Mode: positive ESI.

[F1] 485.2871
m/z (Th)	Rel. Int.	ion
57.0704	13	C4H9+
67.0546	3
69.0702	3
71.0858	13	C5H11+
81.0700	7	C6H9+
83.0856	6	C6H11+
85.1013	10	C6H13+
89.0598	15	C4H9O2+
95.0856	11	C7H11+
97.1013	3
98.0964	4
98.9843	6	H4O4P+
109.1013	6	C8H13+
133.0859	7
155.0105	14	C3H8O5P+
171.1381	9	C10H19O2+
173.0211	3
177.1120	3
313.2731	100	C19H37O3+
314.2763	9
447.3444	3
449.2644	3
Call: Tentatively the lipid LPG 16:0 (C22H45O9P, [M+H]+). (p = 0.67). Observed at 6.0 min.

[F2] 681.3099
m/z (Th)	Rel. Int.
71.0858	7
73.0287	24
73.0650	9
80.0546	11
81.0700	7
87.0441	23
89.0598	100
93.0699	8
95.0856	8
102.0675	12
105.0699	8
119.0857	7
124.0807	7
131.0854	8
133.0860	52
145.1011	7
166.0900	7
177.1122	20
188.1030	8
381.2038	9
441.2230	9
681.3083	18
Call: Small ions: 145.1011 C11H13+, 131.0854 C10H11+, 119.0857 C9H11+, 105.0699 C8H9+, 95.0856 C7H11+, 93.0699 C7H9+, 89.0598 C4H9O2+, 87.0441 C4H7O2+, 81.0700 C6H9+, 73.0650 C4H9O+, 73.0287 C3H5O2+, 71.0858 C5H11+. Observed at 6.0 min.

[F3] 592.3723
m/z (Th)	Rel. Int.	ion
57.0703	17	C4H9+
71.0858	18	C5H11+
73.0287	12	C3H5O2+
73.0650	7	C4H9O+
80.0546	5
81.0700	3
85.1013	13	C6H13+
87.0441	11	C4H7O2+
89.0597	100	C4H9O2+
102.0675	6
117.0910	5	C6H13O2+
124.0806	4
133.0859	52
177.1122	17	C8H17O4+
188.1030	3
221.1385	4	C10H21O5+
257.2480	4
327.2013	5	C14H31O8+
337.2370	4
447.3470	5
495.3892	15	C26H55O8+ loss of H3NO3S
512.4167	3
Call: Tentatively CCCCCCCCCCCCOCCOCCOCCOCCOCCOCCOCCOS(=O)(=O)O or a related isomer (C26H54O11S, [M+NH4]+). Likely class: Organic sulfuric acids and derivatives. (p = 0.61). Observed at 6.0 min.
Chance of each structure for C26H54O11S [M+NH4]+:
  CCCCCCCCCCCCOCCOCCOCCOCCOCCOCCOCCOS(=O)(=O)O: 0.61
  something else: 0.39

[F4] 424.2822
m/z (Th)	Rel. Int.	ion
57.0704	5	C4H9+
69.0702	4	C5H9+
81.0700	6	C6H9+
84.0809	8	C5H10N+
89.0598	6	C4H9O2+
95.0857	6	C7H11+
103.0389	5	C4H7O3+
109.1013	4	C8H13+
126.0549	6	C6H8NO2+
131.0704	5	C6H11O3+
155.0103	6	C3H8O5P+
171.1380	100	C10H19O2+
199.1694	12	C12H23O2+
252.2685	82	C17H34N+
253.2719	5
270.2789	40	C17H36NO+
350.2462	5	C17H37NO4P+ loss of C3H6O2
363.2142	8
365.2327	4
401.1674	19
406.2715	18	C20H41NO5P+ loss of H2O
424.2824	19	C20H43NO6P+ (precursor)
Call: Tentatively the lipid LPE O-15:1 (C20H42NO6P, [M+H]+). This scan alone may not settle the call. (p = 0.53). Observed at 6.1 min.

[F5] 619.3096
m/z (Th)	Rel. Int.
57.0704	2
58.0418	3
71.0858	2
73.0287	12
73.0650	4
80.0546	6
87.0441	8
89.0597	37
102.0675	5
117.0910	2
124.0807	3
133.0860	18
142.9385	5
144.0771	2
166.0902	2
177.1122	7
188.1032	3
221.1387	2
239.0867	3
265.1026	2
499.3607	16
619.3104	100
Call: Small ions: 89.0597 C4H9O2+, 87.0441 C4H7O2+, 73.0650 C4H9O+, 73.0287 C3H5O2+, 71.0858 C5H11+. Observed at 6.1 min.

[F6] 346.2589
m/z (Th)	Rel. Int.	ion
57.0340	5	C3H5O+
67.0546	10	C5H7+
69.0702	5	C5H9+
81.0700	22	C6H9+
83.0856	10	C6H11+
93.0699	9	C7H9+
95.0855	45	C7H11+
97.1012	5	C7H13+
107.0855	11	C8H11+
109.1012	52	C8H13+
113.0960	15	C7H13O+
121.1012	18	C9H13+
123.1168	10	C9H15+
127.1117	9	C8H15O+
135.1168	39	C10H15+
149.1325	16	C11H17+
151.1480	4
191.1794	100
192.1828	7
209.1900	31	C14H25O+
269.2107	23	C16H29O3+ loss of C2H7NO2
284.2943	4
Call: Ion C18H36NO5+, likely [M+NH4]+ of C18H32O5; structure open. (p = 0.96). Observed at 6.1 min.

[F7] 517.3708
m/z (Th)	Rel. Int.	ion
73.0286	3	C3H5O2+
81.0700	3	C6H9+
87.0441	2	C4H7O2+
89.0597	10	C4H9O2+
93.0699	2	C7H9+
95.0855	3	C7H11+
107.0855	2	C8H11+
109.1012	2	C8H13+
119.0854	2	C9H11+
121.1011	3	C9H13+
133.0859	5
133.1009	3
135.1168	2	C10H15+
145.1013	3	C11H13+
147.1168	2	C11H15+
159.1167	2	C12H15+
161.1323	2	C12H17+
173.1326	2	C13H17+
177.1121	2	C8H17O4+
201.1638	6	C15H21+
261.2211	2	C18H29O+
517.3710	100	C26H54NaO8+ (precursor)
Call: Ion C26H54NaO8+, likely [M+Na]+ of C26H54O8; structure open. Likely class: Organooxygen compounds. Another ion of the same compound would help confirm this. (p = 0.85). Observed at 6.1 min.

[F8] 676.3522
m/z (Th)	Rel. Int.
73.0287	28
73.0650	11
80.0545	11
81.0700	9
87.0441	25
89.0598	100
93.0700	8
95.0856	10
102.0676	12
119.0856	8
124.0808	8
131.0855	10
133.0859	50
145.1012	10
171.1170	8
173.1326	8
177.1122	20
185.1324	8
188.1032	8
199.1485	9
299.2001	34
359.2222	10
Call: Tentative formulas, best first: C32H54NO14+ (score 0.72, explains 89%). Top candidate: [M+NH4]+ of C32H50O14. If C32H54NO14+: assigned ions: 359.2222 C22H31O4+, 299.2001 C20H27O2+, 199.1485 C15H19+, 185.1324 C14H17+, 177.1122 C8H17O4+, 173.1326 C13H17+, 171.1170 C13H15+, 145.1012 C11H13+, 131.0855 C10H11+, 119.0856 C9H11+, 95.0856 C7H11+, 93.0700 C7H9+, 89.0598 C4H9O2+, 87.0441 C4H7O2+, 81.0700 C6H9+, 73.0650 C4H9O+, 73.0287 C3H5O2+. Observed at 6.1 min.

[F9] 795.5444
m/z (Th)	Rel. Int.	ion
59.0496	6	C3H7O+
67.0545	6	C5H7+
71.0858	8	C5H11+
73.0287	21	C3H5O2+
73.0650	11	C4H9O+
79.0543	6	C6H7+
80.0544	7
81.0699	9	C6H9+
87.0442	31	C4H7O2+
89.0598	100	C4H9O2+
90.0631	6
93.0699	7	C7H9+
95.0855	10	C7H11+
102.0674	9
117.0910	8	C6H13O2+
121.1010	5	C9H13+
131.0699	6	C6H11O3+
133.0860	55
144.0770	6
177.1123	20	C8H17O4+
447.3455	7
795.5443	61	C39H80NaO14+ (precursor)
Call: Tentatively CC(O)COC(C)COC(C)COC(C)COC(C)COC(C)COC(C)COC(C)COC(C)COC(C)COC(C)COC(C)COC(C)CO (C39H80O14, [M+Na]+). Likely class: Organooxygen compounds. Another ion of the same compound would help confirm this. (p = 0.65). Observed at 6.1 min.

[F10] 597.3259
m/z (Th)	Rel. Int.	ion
58.0418	3
67.0158	4
73.0287	18	C3H5O2+
73.0650	7	C4H9O+
80.0546	10
81.0700	3
87.0441	13	C4H7O2+
89.0598	65	C4H9O2+
95.0855	4	C7H11+
102.0676	9
124.0807	5
133.0859	32
146.0939	3
166.0903	5
177.1122	12	C8H17O4+
188.1033	5
210.1166	4
221.1375	3
283.1750	3
447.3470	4
517.3712	100	C26H54NaO8+ loss of SO3
518.3743	12
Call: Tentatively CCCCCCCCCCCCOCCOCCOCCOCCOCCOCCOCCOS(=O)(=O)O or a related isomer (C26H54O11S, [M+Na]+). Likely class: Organic sulfuric acids and derivatives. Another ion of the same compound would help confirm this. (p = 0.55). Observed at 6.1 min.

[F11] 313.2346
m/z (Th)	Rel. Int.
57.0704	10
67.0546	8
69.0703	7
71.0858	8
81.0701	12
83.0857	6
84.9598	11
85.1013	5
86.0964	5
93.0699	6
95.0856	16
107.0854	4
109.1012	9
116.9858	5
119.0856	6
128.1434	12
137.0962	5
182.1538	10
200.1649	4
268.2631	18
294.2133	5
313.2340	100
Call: Small ions: 128.1434 C8H18N+, 109.1012 C8H13+, 107.0854 C8H11+, 95.0856 C7H11+, 93.0699 C7H9+, 86.0964 C5H12N+, 85.1013 C6H13+, 83.0857 C6H11+, 81.0701 C6H9+, 71.0858 C5H11+, 69.0703 C5H9+, 67.0546 C5H7+, 57.0704 C4H9+. Observed at 6.1 min.

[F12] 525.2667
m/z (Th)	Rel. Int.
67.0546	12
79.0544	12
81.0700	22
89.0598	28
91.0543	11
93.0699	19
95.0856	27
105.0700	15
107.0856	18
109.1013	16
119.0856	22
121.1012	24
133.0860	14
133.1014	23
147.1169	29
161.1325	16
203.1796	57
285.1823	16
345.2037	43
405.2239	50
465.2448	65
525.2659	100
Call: Neutral losses: C2H4O2 to 465.2448, C6H12O6 to 345.2037. Small ions: 161.1325 C12H17+, 147.1169 C11H15+, 121.1012 C9H13+, 119.0856 C9H11+, 109.1013 C8H13+, 107.0856 C8H11+, 105.0700 C8H9+, 95.0856 C7H11+, 93.0699 C7H9+, 91.0543 C7H7+, 89.0598 C4H9O2+, 81.0700 C6H9+, 79.0544 C6H7+, 67.0546 C5H7+. Tentative formulas, best first: C22H41N2O12+ (score 0.20, explains 100%). Observed at 6.1 min.

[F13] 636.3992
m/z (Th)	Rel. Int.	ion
57.0703	19	C4H9+
71.0858	20	C5H11+
73.0287	7	C3H5O2+
73.0650	8	C4H9O+
80.0545	3
85.1013	15	C6H13+
87.0441	9	C4H7O2+
89.0597	100	C4H9O2+
90.0630	2
97.1012	3
102.0675	4
117.0910	6	C6H13O2+
133.0859	50
177.1122	17	C8H17O4+
221.1385	4
257.2474	5	C16H33O2+
283.1746	2
301.2729	3
371.2281	4
447.3473	3
539.4153	10	C28H59O9+ loss of H3NO3S
556.4419	4
Call: Ion C28H62NO12S+, likely [M+NH4]+ of C28H58O12S; structure open. Likely class: Organic sulfuric acids and derivatives. (p = 0.81). Observed at 6.1 min.
Chance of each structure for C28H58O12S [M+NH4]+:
  CCCCCCCCCCCCOCCOCCOCCOCCOCCOCCOCCOCCOS(=O)(=O)O: 0.50
  something else: 0.50

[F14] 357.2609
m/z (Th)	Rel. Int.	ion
55.0548	3	C4H7+
57.0704	3	C4H9+
67.0546	10	C5H7+
69.0338	19	C4H5O+
69.0702	6	C5H9+
79.0544	14	C6H7+
81.0700	25	C6H9+
83.0856	6	C6H11+
86.0965	3
93.0699	20	C7H9+
95.0855	39	C7H11+
97.1012	4	C7H13+
107.0855	28	C8H11+
109.1012	14	C8H13+
121.1012	35	C9H13+
123.1169	3	C9H15+
133.1009	3
135.1168	22	C10H15+
149.1326	7	C11H17+
177.1284	4
177.1638	33	C13H21+
357.2614	100	C18H38NaO5+ (precursor)
Call: Tentatively 2-[2-[2-(2-decoxyethoxy)ethoxy]ethoxy]ethanol, CCCCCCCCCCOCCOCCOCCOCCO or a related isomer (C18H38O5, [M+Na]+). Likely class: Organooxygen compounds. Another ion of the same compound would help confirm this. (p = 0.59). Observed at 6.1 min.

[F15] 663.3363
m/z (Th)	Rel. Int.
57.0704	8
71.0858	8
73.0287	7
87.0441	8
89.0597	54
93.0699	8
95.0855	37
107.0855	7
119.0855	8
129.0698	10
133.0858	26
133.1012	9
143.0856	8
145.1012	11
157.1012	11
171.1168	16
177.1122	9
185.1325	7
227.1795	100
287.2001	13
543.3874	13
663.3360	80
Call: Tentative formulas, best first: C35H51O12+ (score 0.68, explains 95%). Top candidate: [M+H]+ of C35H50O12. If C35H51O12+: main product ions: 287.2001 C19H27O2+, 227.1795 C17H23+, 185.1325 C14H17+, 177.1122 C8H17O4+, 171.1168 C13H15+, 157.1012 C12H13+, 145.1012 C11H13+, 143.0856 C11H11+, 129.0698 C10H9+, 119.0855 C9H11+, 107.0855 C8H11+, 95.0855 C7H11+, 93.0699 C7H9+, 89.0597 C4H9O2+, 87.0441 C4H7O2+, 73.0287 C3H5O2+, 71.0858 C5H11+, 57.0704 C4H9+. Observed at 6.1 min.

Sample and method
Organism or sample type: Homo sapiens
Instrument: Q Exactive
Study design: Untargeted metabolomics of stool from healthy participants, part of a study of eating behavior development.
Clinical group: healthy
Extract: ethanol-water (9:1)
Material: stool
Method: C18 RP-UHPLC, Q Exactive, positive mode
Data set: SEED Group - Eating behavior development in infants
